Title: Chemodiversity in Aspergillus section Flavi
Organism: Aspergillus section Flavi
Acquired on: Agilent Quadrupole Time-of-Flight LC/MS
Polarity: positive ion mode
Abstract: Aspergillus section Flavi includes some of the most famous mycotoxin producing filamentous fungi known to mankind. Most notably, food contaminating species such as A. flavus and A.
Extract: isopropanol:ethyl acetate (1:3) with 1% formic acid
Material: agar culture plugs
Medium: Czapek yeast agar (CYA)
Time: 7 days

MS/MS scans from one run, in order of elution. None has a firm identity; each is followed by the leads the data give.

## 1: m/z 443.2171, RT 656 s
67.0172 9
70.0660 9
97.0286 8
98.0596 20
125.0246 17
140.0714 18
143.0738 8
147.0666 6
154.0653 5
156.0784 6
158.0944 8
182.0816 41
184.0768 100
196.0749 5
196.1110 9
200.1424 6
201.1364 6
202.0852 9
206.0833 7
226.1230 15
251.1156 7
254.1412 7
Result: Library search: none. Formula: undetermined. Low-mass fragments fit 97.0286 C5H5O2+, 70.0660 C4H8N+.

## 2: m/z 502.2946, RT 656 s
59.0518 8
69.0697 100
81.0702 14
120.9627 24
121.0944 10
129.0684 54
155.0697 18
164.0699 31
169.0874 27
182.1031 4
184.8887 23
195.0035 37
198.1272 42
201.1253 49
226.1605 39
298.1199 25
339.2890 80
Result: Ion C32H40NO4+, likely [M+H]+ of C32H39NO4; structure open. This scan alone may not settle the call. Estimated probability 0.82.
Chance of each structure for C32H39NO4 [M+H]+: C=CC(C)(C)c1cccc2[nH]c3c(c12)CC1CCC2(O)C4=CC(=O)C5OC4(CCC2(C)C31C)OC5(C)C 0.22; beta-Aflatrem, C=CC(C)(C)c1ccc2[nH]c3c(c2c1)CC1CCC2(O)C4=CC(=O)C5OC4(CCC2(C)C31C)OC5(C)C 0.14; Paspalitrem A, CC(C)=CCc1ccc2[nH]c3c(c2c1)CC1CCC2(O)C4=CC(=O)C5OC4(CCC2(C)C31C)OC5(C)C 0.10; none of these 0.54
Fragment ions: 69.0697 C5H9+; 81.0702 C6H9+; 129.0684 C10H9+; 155.0697 C8H11O3+; 164.0699 C9H10NO2+; 169.0874 C12H11N+•; 198.1272 C14H16N+; 298.1199 C21H16NO+

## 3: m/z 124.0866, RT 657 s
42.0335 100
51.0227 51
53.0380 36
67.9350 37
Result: Ion C6H10N3+, likely [M+H]+ of C6H9N3; structure open. Estimated probability 0.89.
Chance of each structure for C6H9N3 [M+H]+: 3,5-Dimethylpyrazin-2-amine, Cc1cnc(N)c(C)n1 0.08; N-[(methyldiazenyl)methyl]but-3-en-1-yn-1-amine, C=CC#CNCN=NC 0.04; 3a,6,7,7a-tetrahydro-1H-benzotriazole, C1=CC2N=NNC2CC1 0.03; none of these 0.85
Fragment ions: 42.0335 C2H4N+ (C4H6N2 lost); 51.0227 C4H3+ (C2H7N3 lost); 53.0380 C4H5+ (C2H5N3 lost)

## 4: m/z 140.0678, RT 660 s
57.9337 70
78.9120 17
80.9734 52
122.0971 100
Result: Tentative composition C5H11NNaO2+. This scan alone may not settle the call. Much of the strong signal is not assigned to this ion.

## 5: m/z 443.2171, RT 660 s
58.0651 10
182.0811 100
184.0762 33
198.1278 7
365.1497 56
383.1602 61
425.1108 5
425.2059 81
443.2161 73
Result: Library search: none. Ranked ion formulas (unconfirmed): C24H31N2O6+ 0.76. Top candidate: [M+H]+ of C24H30N2O6. Assuming C24H31N2O6+: fragment formulas: 425.2059 C24H29N2O5+, 383.1602 C21H23N2O5+, 365.1497 C21H21N2O4+, 198.1278 C14H16N+, 184.0762 C12H10NO+, 182.0811 C9H12NO3+, 58.0651 C3H8N+. Mass differences fit H2O to 425.2059.

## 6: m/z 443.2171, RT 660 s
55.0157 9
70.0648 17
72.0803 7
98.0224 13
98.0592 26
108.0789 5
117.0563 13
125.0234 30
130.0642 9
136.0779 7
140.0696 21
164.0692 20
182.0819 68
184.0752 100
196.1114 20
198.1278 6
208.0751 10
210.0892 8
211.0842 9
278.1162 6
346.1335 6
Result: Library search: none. Ranked ion formulas (unconfirmed): C24H31N2O6+ 0.47. Low-mass fragments fit 130.0642 C9H8N+, 125.0234 C6H5O3+, 72.0803 C4H10N+, 70.0648 C4H8N+. Often a marker: 70.0648 (proline immonium); isomers are possible.

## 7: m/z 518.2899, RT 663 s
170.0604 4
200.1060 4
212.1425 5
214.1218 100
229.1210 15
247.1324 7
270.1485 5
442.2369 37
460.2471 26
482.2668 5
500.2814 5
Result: Ion C32H40NO5+, likely [M+H]+ of C32H39NO5; structure open. Likely class: Naphthopyrans. Estimated probability 0.83.
Fragment ions: 170.0604 C11H8NO+; 200.1060 C13H14NO+; 212.1425 C15H18N+; 214.1218 C14H16NO+; 229.1210 C15H17O2+; 247.1324 C15H19O3+; 270.1485 C17H20NO2+; 442.2369 C29H32NO3+ (C3H8O2 lost); 460.2471 C29H34NO4+ (C3H6O lost); 482.2668 C32H36NO3+ (2 H2O lost); 500.2814 C32H38NO4+ (H2O lost)

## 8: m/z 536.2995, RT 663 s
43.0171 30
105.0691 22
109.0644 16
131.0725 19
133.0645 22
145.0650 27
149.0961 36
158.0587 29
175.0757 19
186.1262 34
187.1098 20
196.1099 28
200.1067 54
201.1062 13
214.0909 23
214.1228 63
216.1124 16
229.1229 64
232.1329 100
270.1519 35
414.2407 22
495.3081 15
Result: Tentative composition C32H42NO6+. This ion alone may not settle the call. Estimated probability 0.78.
Fragment ions: 43.0171 C2H3O+; 105.0691 C8H9+; 109.0644 C7H9O+; 131.0725 C9H9N+•; 133.0645 C9H9O+; 145.0650 C10H9O+; 149.0961 C10H13O+; 158.0587 C10H8NO+; 175.0757 C11H11O2+; 186.1262 C13H16N+; 196.1099 C11H16O3+•; 200.1067 C13H14NO+; 214.1228 C14H16NO+; 216.1124 C14H16O2+•; 229.1229 C15H17O2+; 232.1329 C14H18NO2+; 414.2407 C28H32NO2+

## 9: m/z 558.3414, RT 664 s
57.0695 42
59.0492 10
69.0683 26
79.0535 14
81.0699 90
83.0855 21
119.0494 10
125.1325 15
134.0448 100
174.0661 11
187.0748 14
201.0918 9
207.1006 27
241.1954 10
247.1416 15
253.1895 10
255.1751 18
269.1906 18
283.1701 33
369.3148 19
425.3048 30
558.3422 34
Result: Tentative composition C32H48NO7+. This scan alone may not settle the call. Estimated probability 0.79.
Fragment ions: 57.0695 C4H9+; 59.0492 C3H7O+; 79.0535 C6H7+; 81.0699 C6H9+; 83.0855 C6H11+; 119.0494 C8H7O+; 125.1325 C9H17+; 134.0448 C4H8NO4+; 174.0661 C11H10O2+•; 187.0748 C12H11O2+; 201.0918 C13H13O2+; 207.1006 C12H15O3+; 241.1954 C18H25+; 255.1751 C18H23O+; 269.1906 C19H25O+; 283.1701 C19H23O2+; 369.3148 C26H41O+; 425.3048 C28H41O3+; 558.3422 precursor

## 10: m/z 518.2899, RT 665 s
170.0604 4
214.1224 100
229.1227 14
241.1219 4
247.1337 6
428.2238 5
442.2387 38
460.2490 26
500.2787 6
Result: Ion C32H40NO5+, likely [M+H]+ of C32H39NO5; structure open. Likely class: Naphthopyrans. Estimated probability 0.83.
Fragment ions: 170.0604 C11H8NO+; 214.1224 C14H16NO+; 229.1227 C15H17O2+; 241.1219 C16H17O2+; 247.1337 C15H19O3+; 428.2238 C28H30NO3+ (C4H10O2 lost); 442.2387 C29H32NO3+ (C3H8O2 lost); 460.2490 C29H34NO4+ (C3H6O lost); 500.2787 C32H38NO4+ (H2O lost)

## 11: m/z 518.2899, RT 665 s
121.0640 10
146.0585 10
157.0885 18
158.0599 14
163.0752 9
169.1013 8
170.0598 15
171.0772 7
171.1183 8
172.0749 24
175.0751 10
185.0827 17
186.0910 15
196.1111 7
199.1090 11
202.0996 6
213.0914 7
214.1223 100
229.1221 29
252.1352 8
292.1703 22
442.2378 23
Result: Tentative composition C32H40NO5+. Likely class: Naphthopyrans. Estimated probability 0.59.
Fragment ions: 121.0640 C8H9O+; 146.0585 C9H8NO+; 157.0885 C11H11N+•; 158.0599 C10H8NO+; 163.0752 C10H11O2+; 169.1013 C13H13+; 170.0598 C11H8NO+; 172.0749 C11H10NO+; 175.0751 C11H11O2+; 185.0827 C12H11NO+•; 186.0910 C12H12NO+; 196.1111 C14H14N+; 213.0914 C14H13O2+; 214.1223 C14H16NO+; 229.1221 C15H17O2+; 292.1703 C20H22NO+; 442.2378 C29H32NO3+ (C3H8O2 lost)

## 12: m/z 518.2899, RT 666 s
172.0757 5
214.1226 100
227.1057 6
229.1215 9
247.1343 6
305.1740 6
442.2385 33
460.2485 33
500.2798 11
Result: Ion C32H40NO5+, likely [M+H]+ of C32H39NO5; structure open. Likely class: Naphthopyrans. Estimated probability 0.83.
Fragment ions: 172.0757 C11H10NO+; 214.1226 C14H16NO+; 227.1057 C15H15O2+; 229.1215 C15H17O2+; 305.1740 C18H25O4+; 442.2385 C29H32NO3+ (C3H8O2 lost); 460.2485 C29H34NO4+ (C3H6O lost); 500.2798 C32H38NO4+ (H2O lost)

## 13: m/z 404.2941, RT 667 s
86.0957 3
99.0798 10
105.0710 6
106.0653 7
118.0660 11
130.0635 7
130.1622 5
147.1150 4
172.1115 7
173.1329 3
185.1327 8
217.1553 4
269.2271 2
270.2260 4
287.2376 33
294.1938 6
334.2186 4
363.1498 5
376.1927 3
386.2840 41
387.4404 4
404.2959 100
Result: Tentative composition C28H38NO+. This scan alone may not settle the call. Estimated probability 0.77.
Fragment ions: 86.0957 C5H12N+; 99.0798 C6H11O+; 106.0653 C7H8N+; 172.1115 C12H14N+; 173.1329 C13H17+; 185.1327 C14H17+; 269.2271 C20H29+; 287.2376 C20H31O+; 386.2840 C28H36N+ (H2O lost); 404.2959 precursor

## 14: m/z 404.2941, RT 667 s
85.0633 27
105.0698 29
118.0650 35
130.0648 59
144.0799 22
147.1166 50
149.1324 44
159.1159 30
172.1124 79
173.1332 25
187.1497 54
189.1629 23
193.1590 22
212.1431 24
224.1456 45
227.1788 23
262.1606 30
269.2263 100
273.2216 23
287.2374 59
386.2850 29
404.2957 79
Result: Ion C28H38NO+, likely [M+H]+ of C28H37NO; structure open. Estimated probability 0.86.
Chance of each structure for C28H37NO [M+H]+: CC1=CCC(O)C23CC=C(C(C)C)C(c4c[nH]c5ccccc45)C2C(C)CCC13C 0.27; none of these 0.73
Fragment ions: 105.0698 C8H9+; 118.0650 C8H8N+; 130.0648 C9H8N+; 144.0799 C10H10N+; 147.1166 C11H15+; 149.1324 C11H17+; 159.1159 C12H15+; 172.1124 C12H14N+; 173.1332 C13H17+; 189.1629 C14H21+; 193.1590 C13H21O+; 212.1431 C15H18N+; 227.1788 C17H23+; 269.2263 C20H29+; 273.2216 C19H29O+; 287.2374 C20H31O+; 386.2850 C28H36N+ (H2O lost); 404.2957 precursor

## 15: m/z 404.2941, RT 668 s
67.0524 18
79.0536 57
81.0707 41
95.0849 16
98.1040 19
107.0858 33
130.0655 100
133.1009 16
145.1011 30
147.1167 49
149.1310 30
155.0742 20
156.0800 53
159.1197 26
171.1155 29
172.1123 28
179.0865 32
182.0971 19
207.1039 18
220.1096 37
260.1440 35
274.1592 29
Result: Ion C28H38NO+, likely [M+H]+ of C28H37NO; structure open. Likely class: Prenol lipids. This scan alone may not settle the call. Estimated probability 0.90.
Chance of each structure for C28H37NO [M+H]+: CC1=CCC(O)C23CC=C(C(C)C)C(c4c[nH]c5ccccc45)C2C(C)CCC13C 0.26; Dihydrotubingensin B, CC(C)C12CCC3(C)C(C)CCC(O)C3(CC1)C1=C2Cc2[nH]c3ccccc3c2C1 0.04; none of these 0.70
Fragment ions: 79.0536 C6H7+; 81.0707 C6H9+; 95.0849 C7H11+; 107.0858 C8H11+; 130.0655 C9H8N+; 133.1009 C10H13+; 145.1011 C11H13+; 147.1167 C11H15+; 149.1310 C11H17+; 156.0800 C11H10N+; 171.1155 C13H15+; 172.1123 C12H14N+; 182.0971 C13H12N+; 207.1039 C15H13N+•; 260.1440 C19H18N+; 274.1592 C20H20N+

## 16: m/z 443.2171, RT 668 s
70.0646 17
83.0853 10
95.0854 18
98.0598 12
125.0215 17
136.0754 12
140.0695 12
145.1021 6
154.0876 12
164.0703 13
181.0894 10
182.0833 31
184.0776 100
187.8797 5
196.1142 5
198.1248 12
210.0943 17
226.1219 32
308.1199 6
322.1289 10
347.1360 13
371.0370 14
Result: The ion is C24H31N2O6+. This scan alone may not settle the call. Estimated probability 0.94.
Fragment ions: 70.0646 C4H8N+; 83.0853 C6H11+; 95.0854 C7H11+; 98.0598 C5H8NO+; 136.0754 C8H10NO+; 140.0695 C7H10NO2+; 164.0703 C9H10NO2+; 182.0833 C12H10N2+•; 226.1219 C15H16NO+; 322.1289 C16H20NO6+

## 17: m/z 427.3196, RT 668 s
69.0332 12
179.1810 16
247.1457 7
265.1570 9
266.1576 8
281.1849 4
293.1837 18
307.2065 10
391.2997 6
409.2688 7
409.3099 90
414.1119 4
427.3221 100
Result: Tentative composition C28H43O3+. Estimated probability 0.79.
Chance of each structure for C28H42O3 [M+H]+: CC(C)C(C)C=CC(C)C1CC(O)C2=C3C(=O)C=C4CC(O)CCC4(C)C3CCC21C 0.11; 3beta,14beta-dihydroxyergosta-5,8,22-trien-7-one, CC(C)C(C)C=CC(C)C1CCC2(O)C3=C(CCC12C)C1(C)CCC(O)CC1=CC3=O 0.07; CC1CCC2(CC3CC4C5CCC6CC(O)CCC6(C)C5=CC(=O)C4(C)C3C2C)OC1 0.06; none of these 0.76
Fragment ions: 69.0332 C4H5O+; 391.2997 C28H39O+ (2 H2O lost); 409.3099 C28H41O2+ (H2O lost); 427.3221 precursor

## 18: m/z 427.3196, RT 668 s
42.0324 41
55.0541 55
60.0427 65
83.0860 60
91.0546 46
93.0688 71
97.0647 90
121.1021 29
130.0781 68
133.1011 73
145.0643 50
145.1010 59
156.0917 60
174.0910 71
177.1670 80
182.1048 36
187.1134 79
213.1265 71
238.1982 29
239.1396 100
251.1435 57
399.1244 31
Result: Tentative composition C28H43O3+. This scan alone may not settle the call.

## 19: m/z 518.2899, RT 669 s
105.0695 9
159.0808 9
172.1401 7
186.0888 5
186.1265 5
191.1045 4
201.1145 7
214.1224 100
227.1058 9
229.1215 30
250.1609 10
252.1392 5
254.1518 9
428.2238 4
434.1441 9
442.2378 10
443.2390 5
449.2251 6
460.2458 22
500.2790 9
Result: Ion C32H40NO5+, likely [M+H]+ of C32H39NO5; structure open. Likely class: Naphthopyrans. This scan alone may not settle the call. Estimated probability 0.80.
Fragment ions: 105.0695 C8H9+; 159.0808 C11H11O+; 186.1265 C13H16N+; 214.1224 C14H16NO+; 227.1058 C15H15O2+; 229.1215 C15H17O2+; 252.1392 C17H18NO+; 254.1518 C17H20NO+; 428.2238 C28H30NO3+ (C4H10O2 lost); 442.2378 C29H32NO3+ (C3H8O2 lost); 460.2458 C29H34NO4+ (C3H6O lost); 500.2790 C32H38NO4+ (H2O lost)

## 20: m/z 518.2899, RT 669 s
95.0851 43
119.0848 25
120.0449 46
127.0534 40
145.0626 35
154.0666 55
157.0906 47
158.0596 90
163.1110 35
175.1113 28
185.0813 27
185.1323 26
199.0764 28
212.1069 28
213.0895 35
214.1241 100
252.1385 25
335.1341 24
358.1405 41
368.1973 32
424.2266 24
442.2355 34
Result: Tentative composition C32H40NO5+. This scan alone may not settle the call. Estimated probability 0.81.
Fragment ions: 95.0851 C7H11+; 119.0848 C9H11+; 120.0449 C7H6NO+; 127.0534 C10H7+; 158.0596 C10H8NO+; 163.1110 C11H15O+; 175.1113 C12H15O+; 185.0813 C9H13O4+; 185.1323 C14H17+; 212.1069 C14H14NO+; 213.0895 C14H13O2+; 252.1385 C17H18NO+; 358.1405 C23H20NO3+; 424.2266 C29H30NO2+ (C3H10O3 lost); 442.2355 C29H32NO3+ (C3H8O2 lost)

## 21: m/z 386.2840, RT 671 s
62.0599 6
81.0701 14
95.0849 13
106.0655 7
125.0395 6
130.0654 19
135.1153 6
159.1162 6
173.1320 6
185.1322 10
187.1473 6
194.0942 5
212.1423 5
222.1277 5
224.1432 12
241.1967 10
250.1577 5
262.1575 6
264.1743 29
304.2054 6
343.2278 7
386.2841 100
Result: Ion C28H36N+, likely [M+H]+ of C28H35N; structure open. Estimated probability 0.75.
Fragment ions: 81.0701 C6H9+; 95.0849 C7H11+; 106.0655 C7H8N+; 130.0654 C9H8N+; 135.1153 C10H15+; 159.1162 C12H15+; 173.1320 C13H17+; 185.1322 C14H17+; 187.1473 C14H19+; 212.1423 C15H18N+; 222.1277 C16H16N+; 224.1432 C16H18N+; 250.1577 C18H20N+; 262.1575 C19H20N+; 264.1743 C19H22N+; 304.2054 C22H26N+ (C6H10 lost); 343.2278 C25H29N+•; 386.2841 precursor

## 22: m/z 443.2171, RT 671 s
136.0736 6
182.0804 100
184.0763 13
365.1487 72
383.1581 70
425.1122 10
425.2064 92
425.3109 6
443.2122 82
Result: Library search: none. Ranked ion formulas (unconfirmed): C24H31N2O6+ 0.80. Top candidate: [M+H]+ of C24H30N2O6. Assuming C24H31N2O6+: fragments: 425.2064 C24H29N2O5+, 383.1581 C21H23N2O5+, 365.1487 C21H21N2O4+, 184.0763 C12H10NO+, 182.0804 C9H12NO3+. Mass differences fit H2O to 425.2064.
